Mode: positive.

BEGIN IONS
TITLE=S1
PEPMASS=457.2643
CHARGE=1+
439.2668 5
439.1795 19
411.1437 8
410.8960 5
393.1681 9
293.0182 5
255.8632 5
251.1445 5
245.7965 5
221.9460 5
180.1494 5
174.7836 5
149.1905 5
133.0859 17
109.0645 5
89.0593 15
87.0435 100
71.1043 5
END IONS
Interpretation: Ion C20H41O11+, likely [M+H]+ of C20H40O11; structure open. Likely class: Organooxygen compounds. This scan alone may not settle the call. RT 260 s.
Peak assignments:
- m/z 109.0645 C7H9O+
- m/z 89.0593 C4H9O2+
- m/z 87.0435 C4H7O2+
Chance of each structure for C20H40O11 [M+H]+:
- CC(=O)OCCOCCOCCOCCOCCOCCOCCOCCOCCO (in silico): 0.16
- none of these: 0.84

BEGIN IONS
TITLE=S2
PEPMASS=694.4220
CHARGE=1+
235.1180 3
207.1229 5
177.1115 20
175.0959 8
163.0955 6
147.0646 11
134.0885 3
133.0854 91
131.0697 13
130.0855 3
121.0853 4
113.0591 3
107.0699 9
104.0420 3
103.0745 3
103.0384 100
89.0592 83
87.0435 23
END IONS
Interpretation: Ion C30H64NO16+, likely [M+NH4]+ of C30H60O16; structure open. RT 262 s.
Peak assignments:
- m/z 207.1229 C9H19O5+
- m/z 177.1115 C8H17O4+
- m/z 175.0959 C8H15O4+
- m/z 163.0955 C7H15O4+
- m/z 147.0646 C6H11O4+
- m/z 131.0697 C6H11O3+
- m/z 121.0853 C5H13O3+
- m/z 107.0699 C4H11O3+
- m/z 103.0384 C4H7O3+
- m/z 89.0592 C4H9O2+
- m/z 87.0435 C4H7O2+

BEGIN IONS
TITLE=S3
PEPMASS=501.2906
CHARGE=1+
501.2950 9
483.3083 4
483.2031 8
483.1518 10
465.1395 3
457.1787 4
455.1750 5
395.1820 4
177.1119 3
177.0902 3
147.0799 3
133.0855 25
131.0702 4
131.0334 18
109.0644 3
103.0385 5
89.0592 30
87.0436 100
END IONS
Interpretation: Ion C22H45O12+, likely [M+H]+ of C22H44O12; structure open. RT 271 s.
Peak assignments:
- m/z 131.0334 C5H7O4+
- m/z 103.0385 C4H7O3+
- m/z 89.0592 C4H9O2+
- m/z 87.0436 C4H7O2+
Chance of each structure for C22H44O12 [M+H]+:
- COC(=O)CCOCCOCCOCCOCCOCCOCCOCCOCCOCCO: 0.19
- CC(=O)OCCOCCOCCOCCOCCOCCOCCOCCOCCOCCO (in silico): 0.09
- none of these: 0.72

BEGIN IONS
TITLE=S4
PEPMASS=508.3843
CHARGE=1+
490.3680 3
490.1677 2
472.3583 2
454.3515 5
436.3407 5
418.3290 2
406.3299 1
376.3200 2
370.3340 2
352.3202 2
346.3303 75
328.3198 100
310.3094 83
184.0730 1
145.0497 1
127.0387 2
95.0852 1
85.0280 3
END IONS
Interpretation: A weak lead: HexSPB 20:0;O3, C26H53NO8, [M+H]+. RT 284 s.
Peak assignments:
- m/z 454.3515 C26H48NO5+ (loss of 3 H2O)
- m/z 436.3407 C26H46NO4+ (loss of H8O4)
- m/z 346.3303 C20H44NO3+ (loss of C6H10O5)
- m/z 328.3198 C20H42NO2+ (loss of C6H12O6)
- m/z 310.3094 C20H40NO+ (loss of C6H14O7)

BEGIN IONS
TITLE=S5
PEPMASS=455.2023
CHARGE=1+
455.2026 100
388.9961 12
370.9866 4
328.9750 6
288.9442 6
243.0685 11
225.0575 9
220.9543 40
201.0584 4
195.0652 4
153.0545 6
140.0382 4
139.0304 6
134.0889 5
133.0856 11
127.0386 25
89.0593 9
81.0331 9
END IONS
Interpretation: Fragments with one fitting formula: 153.0545 C8H9O3+, 127.0386 C6H7O3+, 89.0593 C4H9O2+, 81.0331 C5H5O+. RT 286 s.

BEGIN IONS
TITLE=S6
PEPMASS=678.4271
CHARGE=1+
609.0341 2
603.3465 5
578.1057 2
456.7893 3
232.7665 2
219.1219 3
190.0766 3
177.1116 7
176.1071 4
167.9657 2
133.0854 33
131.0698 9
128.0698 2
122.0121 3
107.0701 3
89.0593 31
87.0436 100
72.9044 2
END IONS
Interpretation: Ion C30H64NO15+, likely [M+NH4]+ of C30H60O15; structure open. RT 295 s.
Peak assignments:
- m/z 177.1116 C8H17O4+
- m/z 131.0698 C6H11O3+
- m/z 89.0593 C4H9O2+
- m/z 87.0436 C4H7O2+
Chance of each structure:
- C=COCCOCCOCCOCCOCCOCCOCCOCCOCCOCCOCCOCCOCCOCCO as [M+NH4]+: 0.17
- CCOCCOCCOCCOCCOCCOCCOCCOCCOCCOCCOCCOCCOCCOC(C)=O as [M+NH4]+ (in silico): 0.11
- NCCOCCOCCOCCOCCOCCOCCOCCOCCOCCOCCOCCOCCOCCOCCO as [M+H]+: 0.08
- CC(C)(C)OC(=O)COCCOCCOCCOCCOCCOCCOCCOCCOCCOCCOCCOCCO as [M+NH4]+: 0.03
- none of these: 0.61

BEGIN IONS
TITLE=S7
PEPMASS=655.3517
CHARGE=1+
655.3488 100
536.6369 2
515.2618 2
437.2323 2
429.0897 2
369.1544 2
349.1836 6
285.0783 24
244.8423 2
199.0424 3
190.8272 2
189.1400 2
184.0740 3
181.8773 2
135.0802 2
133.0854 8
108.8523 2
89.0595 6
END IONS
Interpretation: Ion formula probably C28H56NaO15+. This ion alone may not settle the call. RT 297 s.

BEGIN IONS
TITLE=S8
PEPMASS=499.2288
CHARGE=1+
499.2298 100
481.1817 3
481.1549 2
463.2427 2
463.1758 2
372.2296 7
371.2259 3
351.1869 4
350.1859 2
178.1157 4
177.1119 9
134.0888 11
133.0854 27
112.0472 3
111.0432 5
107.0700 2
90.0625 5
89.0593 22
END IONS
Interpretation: Fragments with one fitting formula: 111.0432 C6H7O2+, 107.0700 C4H11O3+, 89.0593 C4H9O2+. RT 297 s.

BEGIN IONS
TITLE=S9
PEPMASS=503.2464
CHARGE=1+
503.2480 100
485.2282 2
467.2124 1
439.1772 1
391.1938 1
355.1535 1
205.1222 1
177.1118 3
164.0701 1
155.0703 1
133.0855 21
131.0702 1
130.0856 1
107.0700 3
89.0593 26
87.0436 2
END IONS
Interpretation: Fragments with one fitting formula: 131.0702 C6H11O3+, 107.0700 C4H11O3+, 89.0593 C4H9O2+, 87.0436 C4H7O2+. RT 298 s.

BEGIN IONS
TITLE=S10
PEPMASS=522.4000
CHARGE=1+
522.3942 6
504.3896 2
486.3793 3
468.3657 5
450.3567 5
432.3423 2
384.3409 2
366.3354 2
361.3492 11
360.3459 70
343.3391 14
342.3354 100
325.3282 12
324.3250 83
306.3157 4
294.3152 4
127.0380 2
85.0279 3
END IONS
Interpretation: A weak lead: HexSPB 21:0;O3, C27H55NO8, [M+H]+. RT 303 s.
Peak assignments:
- m/z 522.3942 precursor
- m/z 468.3657 C27H50NO5+ (loss of 3 H2O)
- m/z 450.3567 C27H48NO4+ (loss of H8O4)
- m/z 360.3459 C21H46NO3+ (loss of C6H10O5)
- m/z 342.3354 C21H44NO2+ (loss of C6H12O6)
- m/z 324.3250 C21H42NO+ (loss of C6H14O7)
- m/z 294.3152 C20H40N+

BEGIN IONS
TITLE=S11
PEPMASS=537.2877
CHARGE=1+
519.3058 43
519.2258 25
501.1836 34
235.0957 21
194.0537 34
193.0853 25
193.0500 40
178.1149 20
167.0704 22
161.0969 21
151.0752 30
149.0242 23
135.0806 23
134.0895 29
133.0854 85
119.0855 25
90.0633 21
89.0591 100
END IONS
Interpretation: Fragments with one fitting formula: 151.0752 C9H11O2+, 119.0855 C9H11+, 89.0591 C4H9O2+. RT 306 s.

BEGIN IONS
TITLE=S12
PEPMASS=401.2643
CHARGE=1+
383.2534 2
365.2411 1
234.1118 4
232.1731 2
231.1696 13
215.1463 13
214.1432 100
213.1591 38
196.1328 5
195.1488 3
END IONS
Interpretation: [M+H]+ of C20H36N2O6; best candidate, uncertain: 9-[2-(8-carboxyoctanoylamino)ethylamino]-9-oxononanoic acid, O=C(O)CCCCCCCC(=O)NCCNC(=O)CCCCCCCC(=O)O. Likely class: Fatty Acyls. RT 314 s.
Peak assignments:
- m/z 231.1696 C11H23N2O3+ (loss of C9H14O3)
- m/z 214.1432 C11H20NO3+ (loss of C9H17NO3)
- m/z 213.1591 C11H21N2O2+ (loss of C9H16O4)
- m/z 196.1328 C11H18NO2+
Chance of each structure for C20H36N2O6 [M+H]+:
- 9-[2-(8-carboxyoctanoylamino)ethylamino]-9-oxononanoic acid, O=C(O)CCCCCCCC(=O)NCCNC(=O)CCCCCCCC(=O)O: 0.50
- none of these: 0.50

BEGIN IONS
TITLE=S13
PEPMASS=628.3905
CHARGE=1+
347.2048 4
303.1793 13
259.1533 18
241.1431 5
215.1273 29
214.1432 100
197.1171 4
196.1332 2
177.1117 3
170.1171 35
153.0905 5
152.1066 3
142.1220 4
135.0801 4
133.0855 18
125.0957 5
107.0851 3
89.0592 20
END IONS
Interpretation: Tentative formulas, best first: C29H58NO13+ (96% of fragment height). Assuming C29H58NO13+: fragments: 303.1793 C15H27O6+, 259.1533 C13H23O5+, 241.1431 C13H21O4+, 215.1273 C11H19O4+, 214.1432 C11H20NO3+, 197.1171 C11H17O3+, 170.1171 C9H16NO2+, 153.0905 C9H13O2+, 135.0801 C9H11O+, 125.0957 C8H13O+, 89.0592 C4H9O2+. RT 323 s.

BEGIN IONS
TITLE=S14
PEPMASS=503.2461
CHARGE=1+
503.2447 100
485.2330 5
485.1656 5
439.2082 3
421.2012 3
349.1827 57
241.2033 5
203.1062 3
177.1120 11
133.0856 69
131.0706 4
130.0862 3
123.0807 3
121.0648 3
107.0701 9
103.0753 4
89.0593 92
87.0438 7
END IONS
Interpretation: Fragments with one fitting formula: 107.0701 C4H11O3+, 89.0593 C4H9O2+, 87.0438 C4H7O2+. RT 328 s.

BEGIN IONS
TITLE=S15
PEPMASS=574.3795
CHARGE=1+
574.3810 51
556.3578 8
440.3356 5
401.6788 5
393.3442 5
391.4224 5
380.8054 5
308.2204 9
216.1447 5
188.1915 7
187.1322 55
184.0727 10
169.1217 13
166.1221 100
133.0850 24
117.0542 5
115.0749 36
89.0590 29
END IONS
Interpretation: Fragments with one fitting formula: 169.1217 C10H17O2+, 166.1221 C10H16NO+, 115.0749 C6H11O2+, 89.0590 C4H9O2+. RT 340 s.

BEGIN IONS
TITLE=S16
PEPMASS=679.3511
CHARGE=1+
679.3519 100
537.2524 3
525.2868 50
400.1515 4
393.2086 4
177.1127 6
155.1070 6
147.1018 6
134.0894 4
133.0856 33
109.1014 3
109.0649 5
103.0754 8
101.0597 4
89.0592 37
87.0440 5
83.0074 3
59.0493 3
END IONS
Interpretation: Fragments with one fitting formula: 109.0649 C7H9O+, 103.0754 C5H11O2+, 101.0597 C5H9O2+, 89.0592 C4H9O2+, 87.0440 C4H7O2+, 59.0493 C3H7O+. RT 353 s.

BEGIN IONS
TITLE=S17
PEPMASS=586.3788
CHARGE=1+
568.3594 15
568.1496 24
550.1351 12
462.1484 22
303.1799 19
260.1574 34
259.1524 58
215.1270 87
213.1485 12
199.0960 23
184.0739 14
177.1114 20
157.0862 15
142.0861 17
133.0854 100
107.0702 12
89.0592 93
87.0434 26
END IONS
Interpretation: Ion C27H56NO12+, likely [M+NH4]+ of C27H52O12; structure open. This scan alone may not settle the call. RT 358 s.
Peak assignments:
- m/z 303.1799 C15H27O6+
- m/z 259.1524 C13H23O5+
- m/z 215.1270 C11H19O4+
- m/z 213.1485 C12H21O3+
- m/z 199.0960 C10H15O4+
- m/z 177.1114 C8H17O4+
- m/z 157.0862 C8H13O3+
- m/z 107.0702 C4H11O3+
- m/z 89.0592 C4H9O2+
- m/z 87.0434 C4H7O2+

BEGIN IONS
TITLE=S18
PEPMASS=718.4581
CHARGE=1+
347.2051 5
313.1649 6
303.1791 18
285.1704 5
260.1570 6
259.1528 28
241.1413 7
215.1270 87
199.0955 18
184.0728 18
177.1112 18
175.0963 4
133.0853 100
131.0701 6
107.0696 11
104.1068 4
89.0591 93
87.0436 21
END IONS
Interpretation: Ion C33H68NO15+, likely [M+NH4]+ of C33H64O15; structure open. RT 372 s.
Peak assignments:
- m/z 347.2051 C17H31O7+
- m/z 303.1791 C15H27O6+
- m/z 259.1528 C13H23O5+
- m/z 215.1270 C11H19O4+
- m/z 199.0955 C10H15O4+
- m/z 184.0728 C9H12O4+•
- m/z 177.1112 C8H17O4+
- m/z 175.0963 C8H15O4+
- m/z 131.0701 C6H11O3+
- m/z 107.0696 C4H11O3+
- m/z 89.0591 C4H9O2+
- m/z 87.0436 C4H7O2+

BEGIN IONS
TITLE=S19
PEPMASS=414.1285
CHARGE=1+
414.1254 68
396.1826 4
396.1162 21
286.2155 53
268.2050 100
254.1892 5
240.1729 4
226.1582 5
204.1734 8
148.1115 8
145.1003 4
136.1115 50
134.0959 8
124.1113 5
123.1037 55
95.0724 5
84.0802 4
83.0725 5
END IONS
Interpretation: Losses from the precursor: H2O to 396.1162. Fragments with one fitting formula: 148.1115 C10H14N+, 136.1115 C9H14N+, 134.0959 C9H12N+, 124.1113 C8H14N+. RT 377 s.

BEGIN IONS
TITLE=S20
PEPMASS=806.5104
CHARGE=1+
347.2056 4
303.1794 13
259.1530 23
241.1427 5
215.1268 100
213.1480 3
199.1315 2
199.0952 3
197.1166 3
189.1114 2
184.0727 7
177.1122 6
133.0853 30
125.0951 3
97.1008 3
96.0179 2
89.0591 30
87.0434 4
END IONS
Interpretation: Ion formula probably C37H76NO17+. RT 379 s.
Peak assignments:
- m/z 347.2056 C17H31O7+
- m/z 303.1794 C15H27O6+
- m/z 259.1530 C13H23O5+
- m/z 241.1427 C13H21O4+
- m/z 215.1268 C11H19O4+
- m/z 177.1122 C8H17O4+
- m/z 89.0591 C4H9O2+
- m/z 87.0434 C4H7O2+

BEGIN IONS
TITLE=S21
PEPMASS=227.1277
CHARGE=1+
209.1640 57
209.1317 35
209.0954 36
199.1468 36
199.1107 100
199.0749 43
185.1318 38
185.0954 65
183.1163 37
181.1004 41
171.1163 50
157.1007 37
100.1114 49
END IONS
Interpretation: Ion formula probably C12H19O4+. This spectrum alone may not be enough to confirm it. RT 380 s.

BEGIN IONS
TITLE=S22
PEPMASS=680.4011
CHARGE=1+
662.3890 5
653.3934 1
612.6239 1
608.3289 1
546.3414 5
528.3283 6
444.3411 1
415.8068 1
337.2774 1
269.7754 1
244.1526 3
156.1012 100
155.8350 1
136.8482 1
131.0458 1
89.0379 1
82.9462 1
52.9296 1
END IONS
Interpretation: Ion formula probably C36H58NO11+. RT 401 s.
Peak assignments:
- m/z 662.3890 C36H56NO10+ (loss of H2O)
- m/z 546.3414 C31H48NO7+ (loss of C5H10O4)
- m/z 528.3283 C31H46NO6+ (loss of C5H12O5)
- m/z 156.1012 C8H14NO2+

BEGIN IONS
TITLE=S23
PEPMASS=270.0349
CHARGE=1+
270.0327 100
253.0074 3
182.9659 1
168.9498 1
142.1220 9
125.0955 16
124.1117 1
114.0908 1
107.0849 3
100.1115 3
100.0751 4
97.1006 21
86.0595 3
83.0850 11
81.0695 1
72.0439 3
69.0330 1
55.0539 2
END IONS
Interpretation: Losses from the precursor: NH3 to 253.0074. Tentative formulas, best first: C12H13ClNO2S+ (82% of fragment height). If right, neutral C12H12ClNO2S, [M+H]+. Assuming C12H13ClNO2S+: fragment formulas: 253.0074 C12H10ClO2S+, 182.9659 C8H4ClOS+, 107.0849 C8H11+, 100.0751 C5H10NO+, 86.0595 C4H8NO+, 83.0850 C6H11+, 81.0695 C6H9+, 72.0439 C3H6NO+, 69.0330 C4H5O+, 55.0539 C4H7+. RT 401 s.

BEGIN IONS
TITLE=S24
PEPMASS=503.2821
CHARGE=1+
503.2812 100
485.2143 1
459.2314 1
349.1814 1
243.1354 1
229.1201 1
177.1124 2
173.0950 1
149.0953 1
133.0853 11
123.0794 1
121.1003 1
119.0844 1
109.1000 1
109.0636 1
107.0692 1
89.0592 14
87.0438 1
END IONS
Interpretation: Ion formula probably C23H44NaO10+. This ion alone may not settle the call. RT 411 s.
Peak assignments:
- m/z 503.2812 precursor
- m/z 349.1814 C14H30NaO8+ (loss of C9H14O2)
- m/z 177.1124 C8H17O4+
- m/z 173.0950 C12H13O+
- m/z 149.0953 C10H13O+
- m/z 123.0794 C8H11O+
- m/z 121.1003 C9H13+
- m/z 119.0844 C9H11+
- m/z 109.1000 C8H13+
- m/z 109.0636 C7H9O+
- m/z 107.0692 C4H11O3+
- m/z 89.0592 C4H9O2+
- m/z 87.0438 C4H7O2+

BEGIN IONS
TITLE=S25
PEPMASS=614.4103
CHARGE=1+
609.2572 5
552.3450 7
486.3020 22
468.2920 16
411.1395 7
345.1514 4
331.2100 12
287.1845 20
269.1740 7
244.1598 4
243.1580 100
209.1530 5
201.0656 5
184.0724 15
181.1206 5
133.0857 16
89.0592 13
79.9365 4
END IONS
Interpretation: Ion C29H60NO12+, likely [M+NH4]+ of C29H56O12; structure open. RT 419 s.
Peak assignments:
- m/z 331.2100 C17H31O6+
- m/z 287.1845 C15H27O5+
- m/z 269.1740 C15H25O4+
- m/z 243.1580 C13H23O4+
- m/z 209.1530 C13H21O2+
- m/z 184.0724 C9H12O4+•
- m/z 181.1206 C11H17O2+
- m/z 89.0592 C4H9O2+

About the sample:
Source given for the study: environmental samples
Acquired on: LTQ Orbitrap Elite
Preparation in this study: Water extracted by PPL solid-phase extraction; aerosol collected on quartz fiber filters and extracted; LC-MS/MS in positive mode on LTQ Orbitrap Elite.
Setting: surf zone
Method: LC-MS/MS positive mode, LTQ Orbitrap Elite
Extract: PPL solid-phase extraction
Site: Border Field
Latitude and longitude as deposited: 32.54 N, 117.13 W
Material: seawater or river water
Dataset: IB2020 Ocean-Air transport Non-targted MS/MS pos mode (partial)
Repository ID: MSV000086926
